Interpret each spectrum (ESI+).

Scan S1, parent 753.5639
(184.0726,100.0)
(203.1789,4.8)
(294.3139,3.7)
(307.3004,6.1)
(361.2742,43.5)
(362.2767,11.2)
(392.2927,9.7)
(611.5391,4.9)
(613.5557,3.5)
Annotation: The ion is C43H79NO7P+. What was isolated is the M+1 isotope of that ion. Eluted at 9.1 min.

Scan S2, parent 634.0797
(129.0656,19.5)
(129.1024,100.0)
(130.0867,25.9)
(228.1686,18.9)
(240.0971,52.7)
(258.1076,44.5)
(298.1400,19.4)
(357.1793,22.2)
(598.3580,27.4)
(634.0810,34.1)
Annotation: Fragments with one fitting formula: 130.0867 C6H12NO2+, 129.1024 C6H13N2O+, 129.0656 C5H9N2O2+. Eluted at 3.8 min.

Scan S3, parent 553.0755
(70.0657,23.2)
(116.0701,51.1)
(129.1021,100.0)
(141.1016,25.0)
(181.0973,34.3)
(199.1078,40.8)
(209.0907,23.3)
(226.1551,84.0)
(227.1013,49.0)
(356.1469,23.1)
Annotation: Fragments with one fitting formula: 129.1021 C6H13N2O+, 116.0701 C5H10NO2+, 70.0657 C4H8N+. Eluted at 3.8 min.

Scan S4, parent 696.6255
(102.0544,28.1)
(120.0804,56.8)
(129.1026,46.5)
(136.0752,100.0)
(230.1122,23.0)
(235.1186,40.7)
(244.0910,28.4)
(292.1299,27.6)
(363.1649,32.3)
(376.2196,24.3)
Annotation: Formula candidates: C41H82N3O5+ (66% of fragment height). Fragments with one fitting formula: 129.1026 C6H13N2O+, 120.0804 C8H10N+, 102.0544 C4H8NO2+. Eluted at 4.1 min.

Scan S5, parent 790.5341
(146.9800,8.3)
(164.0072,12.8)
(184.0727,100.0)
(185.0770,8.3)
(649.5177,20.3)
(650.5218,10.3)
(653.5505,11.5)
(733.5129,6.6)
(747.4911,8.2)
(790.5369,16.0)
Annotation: Ion formula probably C45H77NO8P+. Likely class: Glycerophospholipids. Eluted at 11.2 min.
Assigned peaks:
- 649.5177: C43H69O4+
- 653.5505: C43H73O4+
- 733.5129: C43H74O7P+ loss of C2H3NO
- 747.4911: C43H72O8P+ loss of C2H5N
- 790.5369: precursor

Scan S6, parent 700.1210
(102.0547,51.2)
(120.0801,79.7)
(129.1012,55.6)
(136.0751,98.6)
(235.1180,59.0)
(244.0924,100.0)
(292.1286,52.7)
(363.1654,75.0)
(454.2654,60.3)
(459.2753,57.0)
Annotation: Fragments with one fitting formula: 120.0801 C8H10N+, 102.0547 C4H8NO2+. Eluted at 4.1 min.

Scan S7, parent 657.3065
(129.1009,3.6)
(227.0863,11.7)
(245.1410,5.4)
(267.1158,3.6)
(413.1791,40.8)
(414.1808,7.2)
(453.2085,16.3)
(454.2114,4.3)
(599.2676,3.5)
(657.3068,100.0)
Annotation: Ion formula probably C30H50NaO14+. Eluted at 5.9 min.
Assigned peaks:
- 267.1158: C21H15+
- 657.3068: precursor

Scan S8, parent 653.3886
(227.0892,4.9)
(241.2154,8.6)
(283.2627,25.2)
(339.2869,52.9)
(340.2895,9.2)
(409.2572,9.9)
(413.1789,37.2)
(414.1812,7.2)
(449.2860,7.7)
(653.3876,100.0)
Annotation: C33H58NaO11+; most likely C33H58O11 as [M+Na]+. No structure assigned. A better scan would help confirm this. Eluted at 8.8 min.
Assigned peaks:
- 227.0892: C9H16NaO5+
- 241.2154: C15H29O2+
- 283.2627: C18H35O2+
- 653.3876: precursor

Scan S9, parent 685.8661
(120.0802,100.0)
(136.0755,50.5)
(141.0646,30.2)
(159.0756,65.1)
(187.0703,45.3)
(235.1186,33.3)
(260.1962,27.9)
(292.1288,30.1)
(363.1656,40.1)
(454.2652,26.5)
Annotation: Fragments with one fitting formula: 159.0756 C6H11N2O3+, 141.0646 C6H9N2O2+, 136.0755 C8H10NO+, 120.0802 C8H10N+. Eluted at 4.1 min.

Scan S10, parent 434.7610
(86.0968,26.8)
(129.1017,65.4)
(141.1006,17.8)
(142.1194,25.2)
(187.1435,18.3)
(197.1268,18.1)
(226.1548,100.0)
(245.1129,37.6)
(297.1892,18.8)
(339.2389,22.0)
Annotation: Fragments with one fitting formula: 86.0968 C5H12N+. Eluted at 3.6 min.

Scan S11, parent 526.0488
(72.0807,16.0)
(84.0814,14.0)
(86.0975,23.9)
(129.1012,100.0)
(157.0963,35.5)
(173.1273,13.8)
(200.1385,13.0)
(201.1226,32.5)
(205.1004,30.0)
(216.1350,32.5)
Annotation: Fragments with one fitting formula: 84.0814 C5H10N+, 72.0807 C4H10N+. Eluted at 4.3 min.

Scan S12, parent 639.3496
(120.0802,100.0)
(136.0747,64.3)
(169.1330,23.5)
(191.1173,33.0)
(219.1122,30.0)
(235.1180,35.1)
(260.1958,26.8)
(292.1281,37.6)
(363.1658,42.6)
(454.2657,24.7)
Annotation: Fragments with one fitting formula: 120.0802 C8H10N+. Eluted at 4.1 min.

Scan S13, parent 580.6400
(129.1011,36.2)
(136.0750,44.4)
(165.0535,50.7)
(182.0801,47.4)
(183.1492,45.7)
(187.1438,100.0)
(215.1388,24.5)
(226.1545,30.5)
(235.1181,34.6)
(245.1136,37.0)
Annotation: No confident match or formula. Eluted at 3.7 min.

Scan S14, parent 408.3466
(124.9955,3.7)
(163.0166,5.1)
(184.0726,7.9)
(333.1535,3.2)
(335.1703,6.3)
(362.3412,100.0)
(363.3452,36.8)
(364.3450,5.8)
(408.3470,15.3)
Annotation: Ion formula probably C25H46NO3+. Eluted at 8.0 min.
Assigned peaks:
- 362.3412: C24H44NO+ loss of CH2O2
- 408.3470: precursor

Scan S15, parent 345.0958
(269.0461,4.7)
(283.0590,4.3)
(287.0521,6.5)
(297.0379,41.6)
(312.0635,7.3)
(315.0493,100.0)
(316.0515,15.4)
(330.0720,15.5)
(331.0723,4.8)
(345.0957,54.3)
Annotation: [M+H]+ of C18H16O7, probably Nevadensin, COc1ccc(-c2cc(=O)c3c(O)c(OC)c(O)c(OC)c3o2)cc1. Likely class: Flavonoids. Eluted at 5.7 min.
Possible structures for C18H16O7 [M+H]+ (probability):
- Nevadensin, COc1ccc(-c2cc(=O)c3c(O)c(OC)c(O)c(OC)c3o2)cc1 (0.74)
- other (0.26)
Assigned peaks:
- 283.0590: C16H11O5+ loss of C2H6O2
- 297.0379: C16H9O6+ loss of C2H8O
- 315.0493: C16H11O7+ loss of C2H6
- 330.0720: C17H14O7+•
- 345.0957: precursor

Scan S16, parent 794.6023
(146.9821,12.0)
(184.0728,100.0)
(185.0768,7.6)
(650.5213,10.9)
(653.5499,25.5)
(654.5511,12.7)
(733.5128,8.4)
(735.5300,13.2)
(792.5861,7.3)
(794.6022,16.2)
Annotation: Probably PC O-38:5, C46H84NO7P, as [M+H]+. A better scan would help confirm this. Eluted at 11.2 min.
Assigned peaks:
- 735.5300: C43H76O7P+ loss of C3H9N
- 794.6022: precursor

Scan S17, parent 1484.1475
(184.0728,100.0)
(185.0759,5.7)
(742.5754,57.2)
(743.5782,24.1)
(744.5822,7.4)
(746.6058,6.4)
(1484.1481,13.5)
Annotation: Probably PC O-34:3, C42H80NO7P, as [2M+H]+. Another ion of the same compound would help confirm this. Eluted at 9.3 min.

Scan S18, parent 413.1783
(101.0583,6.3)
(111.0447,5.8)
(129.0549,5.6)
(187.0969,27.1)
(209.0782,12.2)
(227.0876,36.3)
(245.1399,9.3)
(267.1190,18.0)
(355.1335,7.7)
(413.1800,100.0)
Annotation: Mass differences fit C6H10O4 to 267.1190. Fragments with one fitting formula: 129.0549 C6H9O3+. Eluted at 4.8 min.

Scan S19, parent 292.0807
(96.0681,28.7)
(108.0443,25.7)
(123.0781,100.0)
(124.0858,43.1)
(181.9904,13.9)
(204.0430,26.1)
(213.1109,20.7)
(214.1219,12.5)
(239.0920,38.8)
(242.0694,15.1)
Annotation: Fragments with one fitting formula: 124.0858 C6H10N3+, 108.0443 C6H6NO+. Eluted at 4.6 min.

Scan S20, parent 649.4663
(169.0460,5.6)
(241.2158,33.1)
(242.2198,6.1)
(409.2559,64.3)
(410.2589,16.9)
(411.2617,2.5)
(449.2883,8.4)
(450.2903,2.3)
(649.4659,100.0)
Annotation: Ion formula probably C36H66NaO8+. Eluted at 11.1 min.
Possible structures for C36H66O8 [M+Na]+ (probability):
- CCCCCCCCCCCC(=O)OC(C)COC(=O)CCCCC(=O)OCC(C)OC(=O)CCCCCCCCCCC (in silico) (0.07)
- CCCCCCCCCCCC(=O)OCC(C)OC(=O)CCCCC(=O)OC(C)COC(=O)CCCCCCCCCCC (in silico) (0.03)
- CCCCCCCCCCCC(=O)OCCCOC(=O)CCCCC(=O)OCCCOC(=O)CCCCCCCCCCC (in silico) (0.03)
- other (0.87)
Assigned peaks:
- 169.0460: C6H10NaO4+
- 241.2158: C15H29O2+
- 449.2883: C24H42NaO6+
- 649.4659: precursor

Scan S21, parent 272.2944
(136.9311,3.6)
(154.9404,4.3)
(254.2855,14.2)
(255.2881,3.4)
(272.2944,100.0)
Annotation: Ion formula probably C17H38NO+. Eluted at 6.8 min.

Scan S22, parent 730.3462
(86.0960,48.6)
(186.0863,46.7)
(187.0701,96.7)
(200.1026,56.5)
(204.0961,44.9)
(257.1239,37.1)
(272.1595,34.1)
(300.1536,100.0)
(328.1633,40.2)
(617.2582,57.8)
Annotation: Fragments with one fitting formula: 86.0960 C5H12N+. Eluted at 4.0 min.

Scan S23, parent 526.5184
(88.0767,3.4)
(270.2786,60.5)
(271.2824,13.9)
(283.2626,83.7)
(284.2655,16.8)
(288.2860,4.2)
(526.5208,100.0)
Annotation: Ion formula probably C33H68NO3+. This spectrum alone may not be enough to confirm it. Eluted at 11.1 min.
Assigned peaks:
- 270.2786: C17H36NO+
- 283.2626: C18H35O2+
- 526.5208: precursor

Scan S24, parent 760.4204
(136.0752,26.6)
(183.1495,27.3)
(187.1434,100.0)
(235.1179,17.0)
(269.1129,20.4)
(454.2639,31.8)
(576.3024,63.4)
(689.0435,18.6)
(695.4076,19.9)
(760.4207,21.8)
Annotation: Not annotated. Eluted at 3.9 min.

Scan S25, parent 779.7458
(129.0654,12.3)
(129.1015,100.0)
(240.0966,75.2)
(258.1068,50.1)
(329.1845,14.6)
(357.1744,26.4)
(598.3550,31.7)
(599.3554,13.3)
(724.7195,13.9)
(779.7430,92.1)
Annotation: Fragments with one fitting formula: 129.0654 C5H9N2O2+. Eluted at 4.6 min.

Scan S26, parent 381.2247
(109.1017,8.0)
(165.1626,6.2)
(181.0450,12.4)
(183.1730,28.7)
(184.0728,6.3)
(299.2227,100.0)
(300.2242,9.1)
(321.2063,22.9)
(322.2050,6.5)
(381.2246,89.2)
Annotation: Fragments with one fitting formula: 165.1626 C12H21+, 109.1017 C8H13+. Eluted at 8.4 min.

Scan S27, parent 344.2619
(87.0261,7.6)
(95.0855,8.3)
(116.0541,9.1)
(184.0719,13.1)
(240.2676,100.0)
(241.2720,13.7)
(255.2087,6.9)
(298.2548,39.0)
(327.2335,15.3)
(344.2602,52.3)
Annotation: Formula candidates: C19H38NO2S+ (49% of fragment height). Mass differences fit NH3 to 327.2335, CH2O2 to 298.2548. Fragments with one fitting formula: 95.0855 C7H11+. Eluted at 7.8 min.

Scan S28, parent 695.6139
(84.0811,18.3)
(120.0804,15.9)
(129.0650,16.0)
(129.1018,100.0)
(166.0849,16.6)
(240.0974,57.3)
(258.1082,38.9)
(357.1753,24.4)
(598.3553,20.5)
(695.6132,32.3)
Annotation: Fragments with one fitting formula: 129.0650 C5H9N2O2+, 120.0804 C8H10N+, 84.0811 C5H10N+. Eluted at 4.3 min.

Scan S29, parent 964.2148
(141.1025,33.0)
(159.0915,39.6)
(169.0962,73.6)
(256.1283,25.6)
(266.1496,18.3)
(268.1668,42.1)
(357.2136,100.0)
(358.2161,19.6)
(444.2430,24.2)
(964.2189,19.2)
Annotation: Fragments with one fitting formula: 159.0915 C10H11N2+, 141.1025 C7H13N2O+. Eluted at 4.2 min.

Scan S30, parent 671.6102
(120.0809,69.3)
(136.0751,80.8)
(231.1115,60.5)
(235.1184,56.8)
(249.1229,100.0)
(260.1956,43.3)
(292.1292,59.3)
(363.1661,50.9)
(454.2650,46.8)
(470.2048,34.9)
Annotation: Formula candidates: C43H79N2O3+ (49% of fragment height). Fragments with one fitting formula: 120.0809 C8H10N+. Eluted at 4.1 min.

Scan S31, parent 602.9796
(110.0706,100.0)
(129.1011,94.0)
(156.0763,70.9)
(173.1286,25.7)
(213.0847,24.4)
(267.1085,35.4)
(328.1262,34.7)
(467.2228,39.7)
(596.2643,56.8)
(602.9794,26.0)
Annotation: Fragments with one fitting formula: 110.0706 C5H8N3+. Eluted at 4.5 min.

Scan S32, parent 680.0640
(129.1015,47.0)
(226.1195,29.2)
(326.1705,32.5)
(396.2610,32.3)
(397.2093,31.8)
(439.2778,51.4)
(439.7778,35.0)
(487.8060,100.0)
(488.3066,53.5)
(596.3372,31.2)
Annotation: No annotation. Eluted at 4.1 min.

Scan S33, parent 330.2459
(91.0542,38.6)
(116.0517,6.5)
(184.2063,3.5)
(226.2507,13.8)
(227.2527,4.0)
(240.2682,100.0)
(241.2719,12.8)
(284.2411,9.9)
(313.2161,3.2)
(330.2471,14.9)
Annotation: Formula candidates: C18H36NO2S+ (68% of fragment height). Fragments with one fitting formula: 91.0542 C7H7+. Eluted at 7.6 min.

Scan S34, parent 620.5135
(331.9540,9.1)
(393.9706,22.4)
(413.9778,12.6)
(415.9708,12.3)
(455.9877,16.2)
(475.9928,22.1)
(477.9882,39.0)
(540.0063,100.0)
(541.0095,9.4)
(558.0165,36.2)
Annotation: Likely inorganic or metal-containing ion. Eluted at 4.6 min.

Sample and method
Source given for the study: food metagenome
Mass spectrometer: maXis
Preparation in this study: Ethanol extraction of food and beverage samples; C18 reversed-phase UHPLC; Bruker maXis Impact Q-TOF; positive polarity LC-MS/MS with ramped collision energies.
Extract: ethanol
Material: food and beverage
Method: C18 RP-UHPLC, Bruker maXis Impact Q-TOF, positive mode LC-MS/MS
Project: Global Foodomics dataset 3500
Tags: food
